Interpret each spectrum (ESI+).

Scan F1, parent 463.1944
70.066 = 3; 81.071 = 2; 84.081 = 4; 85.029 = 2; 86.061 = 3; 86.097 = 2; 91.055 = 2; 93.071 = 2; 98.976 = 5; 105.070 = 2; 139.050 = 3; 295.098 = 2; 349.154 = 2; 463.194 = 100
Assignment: Low-mass fragments fit 139.050 C6H7N2O2+, 105.070 C8H9+, 93.071 C7H9+, 91.055 C7H7+, 86.097 C5H12N+, 86.061 C4H8NO+, 85.029 C4H5O2+, 84.081 C5H10N+, 81.071 C6H9+, 70.066 C4H8N+. No confident formula. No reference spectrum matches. CE 27.5.

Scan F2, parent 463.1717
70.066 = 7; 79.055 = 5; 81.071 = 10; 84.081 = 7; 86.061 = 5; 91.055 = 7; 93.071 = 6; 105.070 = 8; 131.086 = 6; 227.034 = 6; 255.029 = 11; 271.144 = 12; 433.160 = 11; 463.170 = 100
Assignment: Low-mass fragments fit 131.086 C10H11+, 105.070 C8H9+, 93.071 C7H9+, 91.055 C7H7+, 86.061 C4H8NO+, 84.081 C5H10N+, 81.071 C6H9+, 79.055 C6H7+, 70.066 C4H8N+. No confident formula. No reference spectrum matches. CE 27.5.

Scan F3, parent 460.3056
67.055 = 31 "C5H7+"; 70.905 = 30; 70.908 = 38; 79.055 = 38 "C6H7+"; 81.070 = 45 "C6H9+"; 91.055 = 43 "C7H7+"; 93.070 = 34 "C7H9+"; 95.086 = 29 "C7H11+"; 105.070 = 33 "C8H9+"; 119.086 = 98 "C9H11+"; 121.065 = 100 "C8H9O+"; 277.176 = 26; 300.291 = 29; 460.299 = 39
Assignment: Ion formula probably C27H42NO5+. (p = 0.85). CE 27.5.

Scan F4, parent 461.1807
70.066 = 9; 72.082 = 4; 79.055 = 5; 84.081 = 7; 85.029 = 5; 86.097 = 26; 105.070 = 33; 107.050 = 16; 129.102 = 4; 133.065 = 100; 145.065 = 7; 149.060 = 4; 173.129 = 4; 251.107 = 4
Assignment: Low-mass fragments fit 145.065 C10H9O+, 107.050 C7H7O+, 105.070 C8H9+, 86.097 C5H12N+, 84.081 C5H10N+. No confident formula. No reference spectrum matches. CE 27.5.

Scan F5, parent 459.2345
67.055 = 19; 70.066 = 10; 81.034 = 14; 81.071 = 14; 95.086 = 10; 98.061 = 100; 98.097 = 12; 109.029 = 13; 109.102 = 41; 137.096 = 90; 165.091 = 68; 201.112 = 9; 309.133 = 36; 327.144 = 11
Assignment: Low-mass fragments fit 137.096 C9H13O+, 109.102 C8H13+, 109.029 C6H5O2+, 98.097 C6H12N+, 98.061 C5H8NO+, 95.086 C7H11+, 81.071 C6H9+, 81.034 C5H5O+. Tentative formulas, best first: C21H35N2O9+ (88% of fragment height). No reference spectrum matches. CE 27.5.

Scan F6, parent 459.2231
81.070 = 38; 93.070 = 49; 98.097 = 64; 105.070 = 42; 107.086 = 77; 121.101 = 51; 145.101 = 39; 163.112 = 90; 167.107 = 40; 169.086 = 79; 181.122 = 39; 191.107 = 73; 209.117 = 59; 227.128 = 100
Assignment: Low-mass fragments fit 163.112 C11H15O+, 145.101 C11H13+, 121.101 C9H13+, 107.086 C8H11+, 105.070 C8H9+, 98.097 C6H12N+, 93.070 C7H9+, 81.070 C6H9+. No confident formula. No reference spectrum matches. CE 27.5.

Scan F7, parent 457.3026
81.071 = 5 "C6H9+"; 86.097 = 100 "C5H12N+"; 95.086 = 4 "C7H11+"; 109.102 = 5 "C8H13+"; 128.107 = 12 "C7H14NO+"; 132.102 = 8 "C6H14NO2+"; 137.096 = 6 "C9H13O+"; 143.118 = 5 "C7H15N2O+"; 165.091 = 46 "C10H13O2+"; 171.113 = 8 "C8H15N2O2+"; 189.124 = 8 "C8H17N2O3+"; 269.186 = 7 "C14H25N2O3+ loss of C8H16N2O3"; 302.208 = 13 "C14H28N3O4+ loss of C8H13NO2"; 326.208 = 4
Assignment: Likely formula C22H40N4O6 ([M+H]+, ion C22H41N4O6+). (p = 0.82). CE 27.5.

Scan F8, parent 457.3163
55.055 = 8 "C4H7+"; 67.055 = 8 "C5H7+"; 81.071 = 14 "C6H9+"; 93.071 = 9 "C7H9+"; 95.086 = 12 "C7H11+"; 107.086 = 11 "C8H11+"; 111.044 = 18 "C6H7O2+"; 123.081 = 14 "C8H11O+"; 125.060 = 14 "C7H9O2+"; 137.060 = 14 "C8H9O2+"; 179.143 = 21 "C12H19O+"; 181.122 = 9 "C11H17O2+"; 331.264 = 11 "C22H35O2+ loss of C3H10O5"; 423.311 = 100
Assignment: Ion formula probably C25H45O7+. (p = 0.76). CE 27.5.

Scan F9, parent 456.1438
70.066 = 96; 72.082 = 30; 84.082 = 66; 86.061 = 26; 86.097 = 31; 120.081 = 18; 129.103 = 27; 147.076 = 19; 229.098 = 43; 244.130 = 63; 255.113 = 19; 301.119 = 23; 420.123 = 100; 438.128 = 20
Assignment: Low-mass fragments fit 147.076 C5H11N2O3+, 129.103 C6H13N2O+, 120.081 C8H10N+, 86.097 C5H12N+, 86.061 C4H8NO+, 84.082 C5H10N+. No confident formula. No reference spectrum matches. CE 27.5.

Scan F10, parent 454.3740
57.071 = 34 "C4H9+"; 71.086 = 23 "C5H11+"; 73.066 = 5 "C4H9O+"; 85.102 = 21 "C6H13+"; 89.060 = 100 "C4H9O2+"; 99.117 = 4; 117.091 = 3; 133.086 = 45 "C6H13O3+"; 155.180 = 4; 177.112 = 20 "C8H17O4+"; 243.232 = 11 "C15H31O2+"; 283.175 = 20 "C12H27O7+ loss of C11H25N"; 287.258 = 4; 437.348 = 35 "C23H49O7+ loss of NH3"
Assignment: Tentatively CCCCCCCCCCCOCCOCCOCCOCCOCCOCCO or a related isomer (C23H48O7, [M+NH4]+). Likely class: Organooxygen compounds. (p = 0.67). CE 27.5.
Ranked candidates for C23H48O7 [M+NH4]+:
- CCCCCCCCCCCOCCOCCOCCOCCOCCOCCO 67%
- none of these 33%

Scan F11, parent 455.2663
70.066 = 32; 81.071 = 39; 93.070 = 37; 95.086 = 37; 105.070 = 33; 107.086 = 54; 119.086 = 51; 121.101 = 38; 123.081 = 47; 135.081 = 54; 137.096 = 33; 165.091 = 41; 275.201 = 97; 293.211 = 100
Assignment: Low-mass fragments fit 137.096 C9H13O+, 135.081 C9H11O+, 123.081 C8H11O+, 121.101 C9H13+, 119.086 C9H11+, 107.086 C8H11+, 105.070 C8H9+, 95.086 C7H11+, 93.070 C7H9+, 81.071 C6H9+. No confident formula. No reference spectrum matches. CE 27.5.

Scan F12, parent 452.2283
56.050 = 3; 67.055 = 2; 84.081 = 41 "C5H10N+"; 91.055 = 5 "C7H7+"; 98.097 = 4; 119.049 = 18 "C8H7O+"; 126.128 = 21 "C8H16N+"; 144.138 = 6 "C8H18NO+"; 147.044 = 100 "C9H7O2+"; 452.228 = 46 "C23H34NO8+ (precursor)"
Assignment: Ion formula probably C23H34NO8+. (p = 0.51). CE 27.5.

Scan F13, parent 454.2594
67.055 = 3; 69.071 = 2; 70.066 = 7 "C4H8N+"; 71.050 = 2; 85.029 = 5 "C4H5O2+"; 87.081 = 3; 91.055 = 8 "C7H7+"; 98.097 = 70 "C6H12N+"; 119.050 = 25 "C8H7O+"; 140.144 = 21 "C9H18N+"; 147.044 = 100 "C9H7O2+"; 158.154 = 8 "C9H20NO+"; 297.113 = 9 "C18H17O4+ loss of C9H19NO"; 454.260 = 63 "C27H36NO5+ (precursor)"
Assignment: Ion formula probably C27H36NO5+. (p = 0.61). CE 27.5.

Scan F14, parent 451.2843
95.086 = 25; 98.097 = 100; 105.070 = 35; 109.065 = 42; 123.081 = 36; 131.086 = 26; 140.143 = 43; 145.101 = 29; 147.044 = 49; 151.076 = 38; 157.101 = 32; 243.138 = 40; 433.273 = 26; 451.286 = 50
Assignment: Low-mass fragments fit 157.101 C12H13+, 140.143 C9H18N+, 131.086 C10H11+, 123.081 C8H11O+, 109.065 C7H9O+, 105.070 C8H9+, 98.097 C6H12N+, 95.086 C7H11+. No confident formula. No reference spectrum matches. CE 27.5.

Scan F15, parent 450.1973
57.034 = 26 "C3H5O+"; 69.034 = 78 "C4H5O+"; 85.029 = 77 "C4H5O2+"; 87.045 = 56 "C4H7O2+"; 97.029 = 66 "C5H5O2+"; 115.039 = 81 "C5H7O3+"; 121.065 = 39 "C8H9O+"; 133.050 = 100 "C5H9O4+"; 145.065 = 35 "C10H9O+"; 150.076 = 17 "C5H12NO4+"; 163.075 = 18 "C10H11O2+"; 187.075 = 17 "C12H11O2+"; 217.086 = 18 "C13H13O3+"; 288.059 = 25
Assignment: Likely osmanthuside H, OCC1(O)COC(OCC2OC(OCCc3ccc(O)cc3)C(O)C(O)C2O)C1O or a close isomer (C19H28O11, [M+NH4]+). Likely class: Phenols. (p = 0.90). CE 27.5.

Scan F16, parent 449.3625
55.055 = 27 "C4H7+"; 57.071 = 44 "C4H9+"; 69.071 = 50 "C5H9+"; 71.086 = 31 "C5H11+"; 81.071 = 33 "C6H9+"; 83.086 = 28 "C6H11+"; 95.086 = 31 "C7H11+"; 99.045 = 32 "C5H7O2+"; 111.044 = 47 "C6H7O2+"; 125.060 = 50 "C7H9O2+"; 183.065 = 29 "C9H11O4+"; 403.357 = 100; 431.352 = 97; 449.362 = 99 "C28H49O4+ (precursor)"
Assignment: Ion formula C28H49O4+; adduct and structure open. (p = 0.94). CE 27.5.
Ranked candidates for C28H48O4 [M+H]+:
- CC(=O)C1(O)C(C)=C(C)C(=O)C12CCC(CCCC(C)CCCC(C)CCCC(C)C)O2 20%
- none of these 80%

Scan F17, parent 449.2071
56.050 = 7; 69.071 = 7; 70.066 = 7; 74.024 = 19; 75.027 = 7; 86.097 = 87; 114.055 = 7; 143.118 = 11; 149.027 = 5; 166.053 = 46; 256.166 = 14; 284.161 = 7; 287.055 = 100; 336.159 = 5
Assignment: Low-mass fragments fit 143.118 C7H15N2O+, 114.055 C5H8NO2+, 86.097 C5H12N+. No confident formula. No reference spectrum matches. CE 27.5.

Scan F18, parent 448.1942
70.066 = 8 "C4H8N+"; 86.097 = 9 "C5H12N+"; 120.045 = 11 "C7H6NO+"; 126.067 = 8 "C5H8N3O+"; 132.045 = 19 "C8H6NO+"; 134.060 = 8 "C8H8NO+"; 151.062 = 8; 202.098 = 15 "C11H12N3O+"; 230.093 = 9 "C12H12N3O2+"; 259.119 = 75; 287.055 = 33; 302.125 = 30; 406.172 = 13 "C18H24N5O6+ loss of CH2N2"; 448.194 = 100 "C19H26N7O6+ (precursor)"
Assignment: Tentatively NC1=NC2NCC(CNc3ccc(C(=O)NC(CCC(=O)O)C(=O)O)cc3)NC2C(=O)N1 or a related isomer (C19H25N7O6, [M+H]+). (p = 0.51). CE 27.5.
Ranked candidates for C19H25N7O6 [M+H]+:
- NC1=NC2NCC(CNc3ccc(C(=O)NC(CCC(=O)O)C(=O)O)cc3)NC2C(=O)N1 37%
- none of these 63%

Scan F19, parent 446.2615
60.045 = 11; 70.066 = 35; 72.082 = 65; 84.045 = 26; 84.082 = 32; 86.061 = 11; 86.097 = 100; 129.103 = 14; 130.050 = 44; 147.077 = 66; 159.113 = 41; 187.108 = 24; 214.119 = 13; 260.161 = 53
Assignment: Low-mass fragments fit 159.113 C7H15N2O2+, 147.077 C5H11N2O3+, 130.050 C5H8NO3+, 129.103 C6H13N2O+, 86.097 C5H12N+, 86.061 C4H8NO+, 84.082 C5H10N+, 84.045 C4H6NO+. No confident formula. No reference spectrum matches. CE 27.5.

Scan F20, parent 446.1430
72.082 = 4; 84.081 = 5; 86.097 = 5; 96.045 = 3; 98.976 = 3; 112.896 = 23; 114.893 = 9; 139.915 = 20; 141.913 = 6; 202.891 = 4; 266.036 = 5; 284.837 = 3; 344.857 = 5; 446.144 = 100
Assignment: Low-mass fragments fit 96.045 C5H6NO+, 86.097 C5H12N+, 84.081 C5H10N+, 72.082 C4H10N+. No confident formula. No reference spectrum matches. CE 27.5.

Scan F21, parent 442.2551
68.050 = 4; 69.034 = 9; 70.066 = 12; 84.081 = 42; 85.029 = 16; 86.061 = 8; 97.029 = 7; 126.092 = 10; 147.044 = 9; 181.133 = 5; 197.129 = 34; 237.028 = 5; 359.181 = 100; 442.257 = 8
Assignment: Low-mass fragments fit 126.092 C7H12NO+, 97.029 C5H5O2+, 86.061 C4H8NO+, 85.029 C4H5O2+, 84.081 C5H10N+. Tentative formulas, best first: C21H36N3O7+ (74% of fragment height). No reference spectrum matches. CE 27.5.

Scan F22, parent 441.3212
57.071 = 32 "C4H9+"; 71.086 = 61 "C5H11+"; 85.102 = 35 "C6H13+"; 89.060 = 100; 91.055 = 18 "C7H7+"; 93.071 = 27 "C7H9+"; 121.065 = 89 "C8H9O+"; 133.086 = 65; 147.080 = 12 "C10H11O+"; 165.091 = 50 "C10H13O2+"; 209.117 = 25 "C12H17O3+"; 247.206 = 15 "C17H27O+ loss of C8H18O5"; 291.232 = 22 "C19H31O2+ loss of C6H14O4"; 315.180 = 57 "C16H27O6+ loss of C9H18"
Assignment: Tentatively CCCCCCCCCc1ccc(OCCOCCOCCOCCOCCO)cc1 or a related isomer (C25H44O6, [M+H]+). (p = 0.52). CE 27.5.
Ranked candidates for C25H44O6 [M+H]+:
- CCCCCCCCCc1ccc(OCCOCCOCCOCCOCCO)cc1 28%
- CCCCCCC(C)(C)c1ccc(OCCOCCOCCOCCOCCO)cc1 14%
- none of these 58%

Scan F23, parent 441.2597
68.050 = 2; 69.071 = 8 "C5H9+"; 70.066 = 10 "C4H8N+"; 72.082 = 3; 84.081 = 12 "C5H10N+"; 85.029 = 2; 86.061 = 5 "C4H8NO+"; 86.097 = 100 "C5H12N+"; 110.072 = 3; 129.102 = 4; 136.076 = 3; 208.029 = 5; 245.186 = 45 "C12H25N2O3+ loss of C10H12O4"; 309.077 = 4
Assignment: Ion formula probably C22H37N2O7+. (p = 0.57). CE 27.5.

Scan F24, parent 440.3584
57.071 = 32 "C4H9+"; 71.086 = 25 "C5H11+"; 73.065 = 5 "C4H9O+"; 83.086 = 5 "C6H11+"; 85.102 = 24 "C6H13+"; 89.060 = 100 "C4H9O2+"; 133.086 = 43 "C6H13O3+"; 141.164 = 5 "C10H21+"; 177.112 = 20 "C8H17O4+"; 185.190 = 5 "C12H25O+"; 229.216 = 15 "C14H29O2+"; 273.243 = 6; 283.175 = 19 "C12H27O7+ loss of C10H23N"; 423.332 = 38 "C22H47O7+ loss of NH3"
Assignment: Tentatively CCCCCCCCCCOCCOCCOCCOCCOCCOCCO or a related isomer (C22H46O7, [M+NH4]+). (p = 0.63). CE 27.5.
Ranked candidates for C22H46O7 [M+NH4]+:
- CCCCCCCCCCOCCOCCOCCOCCOCCOCCO 63%
- CC(C)CCCCCCCOCCOCCOCCOCCOCCOCCO 6%
- none of these 31%

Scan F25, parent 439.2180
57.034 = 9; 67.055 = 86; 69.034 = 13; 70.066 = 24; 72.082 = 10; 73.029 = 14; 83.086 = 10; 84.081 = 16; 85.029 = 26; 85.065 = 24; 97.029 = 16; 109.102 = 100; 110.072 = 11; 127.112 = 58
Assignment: Low-mass fragments fit 127.112 C8H15O+, 110.072 C5H8N3+, 109.102 C8H13+, 97.029 C5H5O2+, 85.065 C5H9O+, 85.029 C4H5O2+, 84.081 C5H10N+, 83.086 C6H11+. No confident formula. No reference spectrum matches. CE 27.5.

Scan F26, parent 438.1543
70.066 = 22 "C4H8N+"; 84.045 = 90 "C4H6NO+"; 84.081 = 52 "C5H10N+"; 85.011 = 33 "C4H5S+"; 86.007 = 31 "C3H4NS+"; 86.991 = 63 "C3H3OS+"; 112.022 = 31 "C5H6NS+"; 116.017 = 25 "C4H6NOS+"; 130.050 = 28 "C5H8NO3+"; 143.027 = 34 "C5H7N2OS+"; 189.033 = 100 "C6H9N2O3S+"; 215.048 = 46; 287.070 = 20 "C11H15N2O5S+ loss of C5H13NO4"; 291.101 = 33
Assignment: Likely formula C16H27N3O9S ([M+H]+, ion C16H28N3O9S+). (p = 0.76). CE 27.5.

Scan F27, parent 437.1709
67.055 = 3; 81.070 = 2; 107.073 = 10; 120.081 = 3; 122.097 = 10 "C8H12N+"; 135.068 = 4; 150.091 = 100 "C9H12NO+"; 212.071 = 4 "C13H10NO2+"; 240.066 = 9 "C14H10NO3+ loss of C10H15NO3"; 242.081 = 7 "C14H12NO3+ loss of C10H13NO3"; 300.087 = 12 "C16H14NO5+ loss of C8H11NO"; 319.108 = 3; 349.155 = 8 "C21H21N2O3+ loss of C3H4O3"; 405.145 = 11 "C23H21N2O5+ loss of CH4O"
Assignment: Likely formula C24H24N2O6 ([M+H]+, ion C24H25N2O6+). (p = 0.72). CE 27.5.

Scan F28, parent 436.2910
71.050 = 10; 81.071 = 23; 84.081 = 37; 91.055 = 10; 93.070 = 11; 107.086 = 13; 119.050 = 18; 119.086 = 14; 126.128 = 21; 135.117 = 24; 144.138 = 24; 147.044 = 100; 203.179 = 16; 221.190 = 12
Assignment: Low-mass fragments fit 144.138 C8H18NO+, 135.117 C10H15+, 126.128 C8H16N+, 119.086 C9H11+, 107.086 C8H11+, 93.070 C7H9+, 91.055 C7H7+, 84.081 C5H10N+, 81.071 C6H9+. No confident formula. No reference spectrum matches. CE 27.5.

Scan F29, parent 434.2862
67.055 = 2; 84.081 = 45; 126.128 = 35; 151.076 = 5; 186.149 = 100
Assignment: Low-mass fragments fit 126.128 C8H16N+, 84.081 C5H10N+. Tentative formulas, best first: C20H40N3O7+ (89% of fragment height). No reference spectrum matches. CE 27.5.

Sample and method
Study organism: Sedum alfredii
Acquired on: Q Exactive
Study: Reference metabolome of Sedum alfredii, several tissues, redundant spectra removed
